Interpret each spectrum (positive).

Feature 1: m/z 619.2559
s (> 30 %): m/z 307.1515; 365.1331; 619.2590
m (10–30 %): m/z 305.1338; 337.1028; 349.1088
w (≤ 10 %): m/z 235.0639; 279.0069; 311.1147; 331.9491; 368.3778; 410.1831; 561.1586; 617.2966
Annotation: The ion is C26H44NaO15+. This ion alone may not settle the call. RT 161 s.

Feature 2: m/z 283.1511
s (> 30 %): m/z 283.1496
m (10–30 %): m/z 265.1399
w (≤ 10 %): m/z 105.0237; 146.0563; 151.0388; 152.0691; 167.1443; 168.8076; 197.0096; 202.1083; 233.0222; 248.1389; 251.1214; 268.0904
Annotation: Precursor loses H2O to 265.1399. No confident formula. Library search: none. RT 140 s.

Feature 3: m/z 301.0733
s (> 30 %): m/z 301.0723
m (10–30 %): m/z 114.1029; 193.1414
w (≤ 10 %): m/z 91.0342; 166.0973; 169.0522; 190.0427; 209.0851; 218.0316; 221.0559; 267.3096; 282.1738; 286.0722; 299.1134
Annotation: Best ion formula, uncertain: C16H14ClN2O2+. A better scan would help confirm this. RT 132 s.

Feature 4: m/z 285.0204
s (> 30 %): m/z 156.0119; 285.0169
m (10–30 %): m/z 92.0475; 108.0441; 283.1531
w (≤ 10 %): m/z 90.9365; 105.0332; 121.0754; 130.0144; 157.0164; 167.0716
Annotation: Likely Sulfachloropyridazine, Nc1ccc(S(=O)(=O)Nc2ccc(Cl)nn2)cc1 (C10H9ClN4O2S, [M+H]+). Class: Benzene and substituted derivatives. (p = 0.87). RT 152 s.
Fragment ions: 108.0441 C6H6NO+ (loss of C4H4ClN3OS); 156.0119 C6H6NO2S+ (loss of C4H4ClN3)
Structure candidates for C10H9ClN4O2S [M+H]+, most likely first: Sulfachloropyridazine, Nc1ccc(S(=O)(=O)Nc2ccc(Cl)nn2)cc1 87%; Sulfaclozine, Nc1ccc(S(=O)(=O)Nc2cncc(Cl)n2)cc1 4%; something else 9%

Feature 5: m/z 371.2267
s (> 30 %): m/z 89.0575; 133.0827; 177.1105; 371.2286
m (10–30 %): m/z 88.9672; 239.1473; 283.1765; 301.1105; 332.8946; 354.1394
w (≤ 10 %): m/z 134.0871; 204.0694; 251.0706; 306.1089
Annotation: The ion is C16H35O9+. A better scan would help confirm this. Much of the strong signal is not assigned to this ion. RT 138 s.

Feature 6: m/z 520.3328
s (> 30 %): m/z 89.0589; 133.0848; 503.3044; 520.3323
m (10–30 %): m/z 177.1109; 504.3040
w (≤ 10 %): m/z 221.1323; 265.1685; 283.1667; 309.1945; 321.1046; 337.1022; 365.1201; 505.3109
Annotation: Likely undecaethylene glycol, OCCOCCOCCOCCOCCOCCOCCOCCOCCOCCOCCO (C22H46O12, [M+NH4]+). A better scan would help confirm this. (p = 0.78). RT 158 s.
Fragment ions: 89.0589 C4H9O2+; 133.0848 C6H13O3+; 177.1109 C8H17O4+; 221.1323 C17H17+; 503.3044 C22H47O12+ (loss of NH3); 520.3323 C22H50NO12+ (precursor)
Structure candidates for C22H46O12 [M+NH4]+, most likely first: undecaethylene glycol, OCCOCCOCCOCCOCCOCCOCCOCCOCCOCCOCCO 78%; something else 22%

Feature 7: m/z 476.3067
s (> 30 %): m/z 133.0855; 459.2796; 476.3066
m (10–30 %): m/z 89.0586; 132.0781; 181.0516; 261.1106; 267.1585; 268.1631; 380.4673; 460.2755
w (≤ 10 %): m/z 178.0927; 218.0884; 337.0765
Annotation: Likely decaethylene glycol, OCCOCCOCCOCCOCCOCCOCCOCCOCCOCCO (C20H42O11, [M+NH4]+). A better scan would help confirm this. (p = 0.78). RT 154 s.
Fragment ions: 89.0586 C4H9O2+; 133.0855 C6H13O3+; 261.1106 C15H17O4+; 459.2796 C20H43O11+ (loss of NH3); 460.2755 C19H42NO11+ (loss of CH4); 476.3066 C20H46NO11+ (precursor)
Structure candidates for C20H42O11 [M+NH4]+, most likely first: decaethylene glycol, OCCOCCOCCOCCOCCOCCOCCOCCOCCOCCO 78%; COC(COCCOCCOCCOCCOCCOCCOCCOCCO)OC 5%; something else 17%

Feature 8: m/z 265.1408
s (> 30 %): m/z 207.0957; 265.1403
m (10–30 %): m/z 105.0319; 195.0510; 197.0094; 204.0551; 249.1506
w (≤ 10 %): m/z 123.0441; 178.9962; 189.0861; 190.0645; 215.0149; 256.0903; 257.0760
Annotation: Best ion formula, uncertain: C13H22NaO4+. A better scan would help confirm this. RT 151 s.

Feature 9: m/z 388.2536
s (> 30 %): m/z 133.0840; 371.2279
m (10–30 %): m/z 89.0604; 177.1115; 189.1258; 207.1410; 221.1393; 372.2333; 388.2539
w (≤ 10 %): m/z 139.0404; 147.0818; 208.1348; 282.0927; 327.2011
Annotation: Likely Octaethylene glycol, OCCOCCOCCOCCOCCOCCOCCOCCO (C16H34O9, [M+NH4]+). (p = 0.79). RT 137 s.
Fragment ions: 89.0604 C4H9O2+; 177.1115 C8H17O4+; 327.2011 C14H31O8+ (loss of C2H7NO); 371.2279 C16H35O9+ (loss of NH3); 388.2539 C16H38NO9+ (precursor)
Structure candidates for C16H34O9 [M+NH4]+, most likely first: Octaethylene glycol, OCCOCCOCCOCCOCCOCCOCCOCCO 79%; something else 21%

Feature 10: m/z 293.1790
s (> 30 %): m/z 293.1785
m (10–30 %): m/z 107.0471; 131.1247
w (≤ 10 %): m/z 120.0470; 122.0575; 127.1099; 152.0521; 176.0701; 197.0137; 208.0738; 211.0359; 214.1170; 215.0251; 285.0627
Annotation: No confident formula. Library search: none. RT 140 s.

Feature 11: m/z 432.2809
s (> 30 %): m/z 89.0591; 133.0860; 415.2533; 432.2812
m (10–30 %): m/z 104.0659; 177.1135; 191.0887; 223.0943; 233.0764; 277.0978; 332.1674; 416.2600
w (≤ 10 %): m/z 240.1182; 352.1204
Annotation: Tentatively Nonaethylene glycol, OCCOCCOCCOCCOCCOCCOCCOCCOCCO or a related isomer (C18H38O10, [M+NH4]+). This spectrum alone may not be enough to confirm it. (p = 0.51). RT 144 s.
Fragment ions: 89.0591 C4H9O2+; 133.0860 C6H13O3+; 415.2533 C18H39O10+ (loss of NH3); 432.2812 C18H42NO10+ (precursor)
Structure candidates for C18H38O10 [M+NH4]+, most likely first: Nonaethylene glycol, OCCOCCOCCOCCOCCOCCOCCOCCOCCO 48%; something else 52%

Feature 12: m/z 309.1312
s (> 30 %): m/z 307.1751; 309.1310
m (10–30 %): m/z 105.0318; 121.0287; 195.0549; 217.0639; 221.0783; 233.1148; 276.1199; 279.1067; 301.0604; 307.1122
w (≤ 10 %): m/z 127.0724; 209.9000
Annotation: Best ion formula, uncertain: C14H22NaO6+. A better scan would help confirm this. RT 151 s.

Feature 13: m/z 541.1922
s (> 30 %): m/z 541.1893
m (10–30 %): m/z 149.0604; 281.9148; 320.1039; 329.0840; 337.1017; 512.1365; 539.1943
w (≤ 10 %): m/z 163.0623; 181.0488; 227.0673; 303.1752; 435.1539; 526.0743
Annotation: Best ion formula, uncertain: C23H34NaO13+. This ion alone may not settle the call. RT 146 s.

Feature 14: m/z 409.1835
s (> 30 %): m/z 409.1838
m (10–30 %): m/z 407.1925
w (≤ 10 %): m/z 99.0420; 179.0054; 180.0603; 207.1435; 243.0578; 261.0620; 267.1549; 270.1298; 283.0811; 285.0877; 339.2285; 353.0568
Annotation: The ion is C19H30NaO8+. This ion alone may not settle the call. RT 135 s.

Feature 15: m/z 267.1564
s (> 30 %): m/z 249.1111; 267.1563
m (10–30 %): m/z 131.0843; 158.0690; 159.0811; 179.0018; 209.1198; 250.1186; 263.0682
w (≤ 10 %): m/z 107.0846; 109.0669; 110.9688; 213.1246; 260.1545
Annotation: Precursor loses 3 H2O to 213.1246. By mass alone: 107.0846 C8H11+. No confident formula. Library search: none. RT 140 s.

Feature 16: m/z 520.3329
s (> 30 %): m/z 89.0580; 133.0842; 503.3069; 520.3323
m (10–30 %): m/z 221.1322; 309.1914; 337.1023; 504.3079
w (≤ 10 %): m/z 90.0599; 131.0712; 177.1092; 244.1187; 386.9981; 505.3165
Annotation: Likely undecaethylene glycol, OCCOCCOCCOCCOCCOCCOCCOCCOCCOCCOCCO (C22H46O12, [M+NH4]+). RT 158 s.

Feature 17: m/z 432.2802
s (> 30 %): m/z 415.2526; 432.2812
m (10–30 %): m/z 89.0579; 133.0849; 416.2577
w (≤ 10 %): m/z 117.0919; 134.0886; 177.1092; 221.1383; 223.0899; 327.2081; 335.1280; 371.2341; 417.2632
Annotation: Tentatively Nonaethylene glycol, OCCOCCOCCOCCOCCOCCOCCOCCOCCO (C18H38O10, [M+NH4]+). This ion alone may not settle the call. (p = 0.55). RT 147 s.
Fragment ions: 133.0849 C6H13O3+; 221.1383 C10H21O5+; 415.2526 C18H39O10+ (loss of NH3); 432.2812 C18H42NO10+ (precursor)

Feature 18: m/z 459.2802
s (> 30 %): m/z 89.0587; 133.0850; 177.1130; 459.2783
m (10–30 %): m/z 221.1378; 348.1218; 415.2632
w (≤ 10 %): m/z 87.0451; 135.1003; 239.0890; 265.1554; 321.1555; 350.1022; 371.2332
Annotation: Likely decaethylene glycol, OCCOCCOCCOCCOCCOCCOCCOCCOCCOCCO (C20H42O11, [M+H]+). Class: Organooxygen compounds. (p = 0.79). RT 153 s.
Fragment ions: 89.0587 C4H9O2+; 133.0850 C6H13O3+; 221.1378 C10H21O5+; 459.2783 C20H43O11+ (precursor)
Structure candidates for C20H42O11 [M+H]+, most likely first: decaethylene glycol, OCCOCCOCCOCCOCCOCCOCCOCCOCCOCCO 79%; something else 21%

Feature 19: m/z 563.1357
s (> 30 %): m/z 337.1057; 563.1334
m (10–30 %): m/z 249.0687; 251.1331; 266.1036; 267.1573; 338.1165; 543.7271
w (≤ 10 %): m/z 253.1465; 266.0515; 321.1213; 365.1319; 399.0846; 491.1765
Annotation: Best ion formula, uncertain: C24H28NaO14+. A better scan would help confirm this. RT 156 s.

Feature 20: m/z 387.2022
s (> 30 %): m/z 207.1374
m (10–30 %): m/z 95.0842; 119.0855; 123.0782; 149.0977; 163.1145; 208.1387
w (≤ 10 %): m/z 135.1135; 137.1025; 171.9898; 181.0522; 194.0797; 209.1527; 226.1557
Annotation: Best ion formula, uncertain: C19H31O8+. (p = 0.61). RT 134 s.
Fragment ions: 119.0855 C9H11+; 207.1374 C13H19O2+ (loss of C6H12O6); 209.1527 C13H21O2+ (loss of C6H10O6)
Structure candidates, most likely first: Macarangioside D, CC(C=CC1C(CO)=CC(=O)CC1(C)C)OC1OC(CO)C(O)C(O)C1O as [M+H]+ 14%; CC1=CC(=O)CC(C)(C)C1=CC(O)C(C)OC1OC(CO)C(O)C(O)C1O as [M+H]+ 12%; CC(O)C=CC1(O)C(COC2OC(CO)C(O)C(O)C2O)=CC(O)CC1(C)C as [M+H-H2O]+ 5%; CC1=CC(=O)CC(C)(C)C1=CC(OC1OC(CO)C(O)C(O)C1O)C(C)O as [M+H]+ (in silico) 3%; something else 66%

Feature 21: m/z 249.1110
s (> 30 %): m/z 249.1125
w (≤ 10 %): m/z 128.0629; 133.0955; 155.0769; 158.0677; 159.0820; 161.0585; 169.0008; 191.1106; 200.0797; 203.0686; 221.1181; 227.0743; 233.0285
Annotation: The ion is C14H17O4+. A better scan would help confirm this. RT 155 s.

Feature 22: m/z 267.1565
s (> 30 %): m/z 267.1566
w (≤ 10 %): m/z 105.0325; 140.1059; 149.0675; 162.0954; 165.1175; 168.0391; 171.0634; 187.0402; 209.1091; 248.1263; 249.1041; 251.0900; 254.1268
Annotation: Best ion formula, uncertain: C13H24NaO4+. A better scan would help confirm this. RT 144 s.

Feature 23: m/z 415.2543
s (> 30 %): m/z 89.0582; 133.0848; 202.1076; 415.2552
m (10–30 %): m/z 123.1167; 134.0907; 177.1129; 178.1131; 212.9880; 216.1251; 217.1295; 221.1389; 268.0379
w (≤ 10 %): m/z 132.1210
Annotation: The ion is C18H39O10+. RT 145 s.

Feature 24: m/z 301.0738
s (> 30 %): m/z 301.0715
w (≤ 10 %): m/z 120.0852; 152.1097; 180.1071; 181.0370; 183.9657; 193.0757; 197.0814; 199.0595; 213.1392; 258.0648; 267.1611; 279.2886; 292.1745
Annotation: Best ion formula, uncertain: C16H14ClN2O2+. A better scan would help confirm this. RT 133 s.

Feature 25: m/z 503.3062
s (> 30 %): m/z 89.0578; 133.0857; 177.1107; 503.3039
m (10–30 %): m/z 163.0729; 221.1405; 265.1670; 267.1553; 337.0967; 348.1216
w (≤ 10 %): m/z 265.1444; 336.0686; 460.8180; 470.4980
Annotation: Likely undecaethylene glycol, OCCOCCOCCOCCOCCOCCOCCOCCOCCOCCOCCO (C22H46O12, [M+H]+). RT 159 s.

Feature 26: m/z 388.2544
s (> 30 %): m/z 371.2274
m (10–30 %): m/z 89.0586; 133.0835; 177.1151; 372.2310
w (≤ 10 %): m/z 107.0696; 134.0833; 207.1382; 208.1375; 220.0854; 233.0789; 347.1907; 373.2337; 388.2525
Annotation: Likely Octaethylene glycol, OCCOCCOCCOCCOCCOCCOCCOCCO (C16H34O9, [M+NH4]+). A better scan would help confirm this. (p = 0.78). RT 138 s.
Fragment ions: 89.0586 C4H9O2+; 177.1151 C11H15NO+•; 207.1382 C13H19O2+ (loss of C3H19NO7); 371.2274 C16H35O9+ (loss of NH3); 388.2525 C16H38NO9+ (precursor)
Structure candidates for C16H34O9 [M+NH4]+, most likely first: Octaethylene glycol, OCCOCCOCCOCCOCCOCCOCCOCCO 78%; something else 22%

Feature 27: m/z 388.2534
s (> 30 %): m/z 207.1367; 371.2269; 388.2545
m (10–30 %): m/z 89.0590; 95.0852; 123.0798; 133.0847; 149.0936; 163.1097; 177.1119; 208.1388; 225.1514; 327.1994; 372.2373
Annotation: Likely Octaethylene glycol, OCCOCCOCCOCCOCCOCCOCCOCCO (C16H34O9, [M+NH4]+). Class: Organooxygen compounds. (p = 0.79). RT 136 s.
Fragment ions: 89.0590 C4H9O2+; 95.0852 C7H11+; 123.0798 C8H11O+; 177.1119 C8H17O4+; 207.1367 C13H19O2+ (loss of C3H19NO7); 327.1994 C14H31O8+ (loss of C2H7NO); 371.2269 C16H35O9+ (loss of NH3); 388.2545 C16H38NO9+ (precursor)
Structure candidates for C16H34O9 [M+NH4]+, most likely first: Octaethylene glycol, OCCOCCOCCOCCOCCOCCOCCOCCO 79%; something else 21%

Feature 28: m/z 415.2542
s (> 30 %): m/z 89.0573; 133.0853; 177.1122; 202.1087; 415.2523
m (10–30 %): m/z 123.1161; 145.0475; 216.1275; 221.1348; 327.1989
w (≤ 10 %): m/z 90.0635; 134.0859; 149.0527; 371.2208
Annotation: Likely Nonaethylene glycol, OCCOCCOCCOCCOCCOCCOCCOCCOCCO (C18H38O10, [M+H]+). A better scan would help confirm this. (p = 0.74). RT 146 s.
Fragment ions: 123.1161 C9H15+; 133.0853 C6H13O3+; 177.1122 C8H17O4+; 415.2523 C18H39O10+ (precursor)
Structure candidates for C18H38O10 [M+H]+, most likely first: Nonaethylene glycol, OCCOCCOCCOCCOCCOCCOCCOCCOCCO 74%; OCCOCCOCCOCC(COCCO)COCCOCCOCCO 4%; OCCOCCOCCOCCOCCOCC(O)CCC(CO)(CO)CO 3%; something else 19%

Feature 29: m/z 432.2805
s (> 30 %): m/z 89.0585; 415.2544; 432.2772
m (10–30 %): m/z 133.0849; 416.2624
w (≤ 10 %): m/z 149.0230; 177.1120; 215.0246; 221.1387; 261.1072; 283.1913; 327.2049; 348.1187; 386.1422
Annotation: Best ion formula, uncertain: C18H42NO10+. This ion alone may not settle the call. (p = 0.77). RT 145 s.
Fragment ions: 133.0849 C6H13O3+; 149.0230 C8H5O3+; 177.1120 C8H17O4+; 221.1387 C10H21O5+; 283.1913 C16H27O4+ (loss of C2H15NO6); 415.2544 C18H39O10+ (loss of NH3); 432.2772 C18H42NO10+ (precursor)

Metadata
Sample origin: Homo sapiens
Acquired on: maXis
Preparation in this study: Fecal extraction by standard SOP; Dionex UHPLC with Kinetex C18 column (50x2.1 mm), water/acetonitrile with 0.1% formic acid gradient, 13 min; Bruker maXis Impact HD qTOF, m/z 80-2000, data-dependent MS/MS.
Sample: material: feces
Project: Danone fermentation study
Tags: fecal, fermentation, fermented foods
